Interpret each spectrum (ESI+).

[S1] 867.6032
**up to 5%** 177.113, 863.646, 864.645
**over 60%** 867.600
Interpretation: Ion formula probably C43H88NaO15+. A better scan would help confirm this. It comes off at 9.6 min.

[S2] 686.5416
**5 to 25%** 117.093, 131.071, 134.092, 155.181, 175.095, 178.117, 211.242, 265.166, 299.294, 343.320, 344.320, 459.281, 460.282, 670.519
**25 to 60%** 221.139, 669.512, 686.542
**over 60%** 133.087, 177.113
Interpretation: C35H76NO11+; most likely C35H72O11 as [M+NH4]+. No structure assigned. Confidence 0.89. It comes off at 9.7 min.
Structure candidates for C35H72O11 [M+NH4]+, most likely first: CCCCCCCCCCCCCCCOCCOCCOCCOCCOCCOCCOCCOCCOCCOCCO, p=52% | something else, p=48%
Assigned peaks: 131.071 C6H11O3+ | 133.087 C6H13O3+ | 175.095 C8H15O4+ | 177.113 C8H17O4+ | 211.242 C15H31+ | 221.139 C10H21O5+ | 265.166 C12H25O6+ | 299.294 C19H39O2+ | 343.320 C21H43O3+ | 459.281 C20H43O11+ | 669.512 C35H73O11+ (NH3 lost) | 686.542 precursor

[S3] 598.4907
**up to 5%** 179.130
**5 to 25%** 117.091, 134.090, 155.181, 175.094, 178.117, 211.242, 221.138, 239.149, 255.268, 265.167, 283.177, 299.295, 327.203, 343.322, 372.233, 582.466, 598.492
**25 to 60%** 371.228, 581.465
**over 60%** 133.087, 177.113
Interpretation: [M+NH4]+ of C31H64O9; a weak lead is CCCCCCCCCCCCCCCOCCOCCOCCOCCOCCOCCOCCOCCO or something close to it. Confidence 0.51. It comes off at 9.8 min.
Structure candidates for C31H64O9 [M+NH4]+, most likely first: CCCCCCCCCCCCCCCOCCOCCOCCOCCOCCOCCOCCOCCO, p=41% | something else, p=59%
Assigned peaks: 117.091 C6H13O2+ | 175.094 C8H15O4+ | 211.242 C15H31+ | 239.149 C10H23O6+ | 255.268 C17H35O+ | 283.177 C12H27O7+ | 299.295 C19H39O2+ | 327.203 C14H31O8+ | 371.228 C16H35O9+ | 581.465 C31H65O9+ (NH3 lost) | 598.492 precursor

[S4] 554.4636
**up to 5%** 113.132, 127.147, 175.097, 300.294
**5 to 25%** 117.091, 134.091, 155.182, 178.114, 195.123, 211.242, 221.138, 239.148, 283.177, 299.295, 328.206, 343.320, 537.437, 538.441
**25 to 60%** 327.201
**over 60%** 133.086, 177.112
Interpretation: [M+NH4]+ of C29H60O8; a weak lead is CCCCCCCCCCCCCCCOCCOCCOCCOCCOCCOCCOCCO or something close to it. Confidence 0.54. It comes off at 9.9 min.
Structure candidates for C29H60O8 [M+NH4]+, most likely first: CCCCCCCCCCCCCCCOCCOCCOCCOCCOCCOCCOCCO, p=54% | something else, p=46%
Assigned peaks: 113.132 C8H17+ | 117.091 C6H13O2+ | 127.147 C9H19+ | 175.097 C8H15O4+ | 195.123 C8H19O5+ | 211.242 C15H31+ | 239.148 C10H23O6+ | 299.295 C19H39O2+ | 327.201 C14H31O8+ | 537.437 C29H61O8+ (NH3 lost)

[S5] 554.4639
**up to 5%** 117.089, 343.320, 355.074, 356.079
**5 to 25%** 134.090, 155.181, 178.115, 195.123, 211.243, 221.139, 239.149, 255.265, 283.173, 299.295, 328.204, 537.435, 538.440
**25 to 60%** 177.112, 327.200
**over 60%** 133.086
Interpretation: [M+NH4]+ of C29H60O8; a weak lead is CCCCCCCCCCCCCCCOCCOCCOCCOCCOCCOCCOCCO or something close to it. Confidence 0.55. It comes off at 9.9 min.
Structure candidates for C29H60O8 [M+NH4]+, most likely first: CCCCCCCCCCCCCCCOCCOCCOCCOCCOCCOCCOCCO, p=55% | something else, p=45%
Assigned peaks: 117.089 C6H13O2+ | 155.181 C11H23+ | 195.123 C8H19O5+ | 211.243 C15H31+ | 239.149 C10H23O6+ | 283.173 C12H27O7+ | 299.295 C19H39O2+ | 327.200 C14H31O8+ | 537.435 C29H61O8+ (NH3 lost)

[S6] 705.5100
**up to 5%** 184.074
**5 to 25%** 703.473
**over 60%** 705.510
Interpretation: The ion is C36H74NaO11+. This ion alone may not settle the call. It comes off at 10.2 min.

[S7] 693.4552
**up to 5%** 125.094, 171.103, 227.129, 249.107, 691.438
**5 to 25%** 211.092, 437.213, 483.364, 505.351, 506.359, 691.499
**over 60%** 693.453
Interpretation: Ion formula probably C37H66NaO10+. It comes off at 10.8 min.
Assigned peaks: 125.094 C6H14NaO+ | 171.103 C9H15O3+ | 211.092 C9H16NaO4+ | 227.129 C12H19O4+ | 249.107 C12H18NaO4+ | 437.213 C21H34NaO8+ | 693.453 precursor

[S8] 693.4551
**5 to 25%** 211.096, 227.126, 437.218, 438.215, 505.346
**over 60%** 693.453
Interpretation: Ion formula probably C37H66NaO10+. It comes off at 10.8 min.
Assigned peaks: 437.218 C21H34NaO8+ | 693.453 precursor

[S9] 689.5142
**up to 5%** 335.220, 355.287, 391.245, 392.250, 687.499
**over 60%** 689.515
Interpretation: The ion is C36H74NaO10+. This ion alone may not settle the call. It comes off at 11.2 min.

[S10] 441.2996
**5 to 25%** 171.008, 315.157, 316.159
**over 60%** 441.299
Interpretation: [M+Na]+ of C26H42O4; a weak lead is Diisononyl phthalate, CC(C)CCCCCCOC(=O)c1ccccc1C(=O)OCCCCCCC(C)C or something close to it. Likely class: Benzene and substituted derivatives. Confidence 0.66. It comes off at 11.5 min.
Structure candidates for C26H42O4 [M+Na]+, most likely first: Diisononyl phthalate, CC(C)CCCCCCOC(=O)c1ccccc1C(=O)OCCCCCCC(C)C, p=43% | Bis(3,5,5-trimethylhexyl) phthalate, CC(CCOC(=O)c1ccccc1C(=O)OCCC(C)CC(C)(C)C)CC(C)(C)C, p=17% | Di(2,6-dimethyl-4-heptyl) phthalate, CC(C)CC(CC(C)C)OC(=O)c1ccccc1C(=O)OC(CC(C)C)CC(C)C, p=8% | bis(2,4-dimethylheptyl) benzene-1,2-dicarboxylate, CCCC(C)CC(C)COC(=O)c1ccccc1C(=O)OCC(C)CC(C)CCC, p=6% | Dinonyl phthalate, CCCCCCCCCOC(=O)c1ccccc1C(=O)OCCCCCCCCC, p=5% | something else, p=21%
Assigned peaks: 315.157 C17H24NaO4+ | 441.299 precursor

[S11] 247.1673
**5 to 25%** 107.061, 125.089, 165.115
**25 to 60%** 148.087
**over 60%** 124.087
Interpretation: Ion formula probably C12H19N6+. Confidence 0.74. It comes off at 14.1 min.
Assigned peaks: 107.061 C6H7N2+ | 124.087 C6H10N3+ | 148.087 C8H10N3+ (C4H9N3 lost) | 165.115 C8H13N4+ (C4H6N2 lost)

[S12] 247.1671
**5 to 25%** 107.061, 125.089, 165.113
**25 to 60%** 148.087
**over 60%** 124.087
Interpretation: Ion formula probably C12H19N6+. Confidence 0.74. It comes off at 14.2 min.
Assigned peaks: 107.061 C6H7N2+ | 124.087 C6H10N3+ | 148.087 C8H10N3+ (C4H9N3 lost) | 165.113 C8H13N4+ (C4H6N2 lost)

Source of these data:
Organism listed for the study: Homo sapiens
Instrument: maXis
Health: no asthma
Material: child mattress dust
Dataset: Mattress Dust
Repository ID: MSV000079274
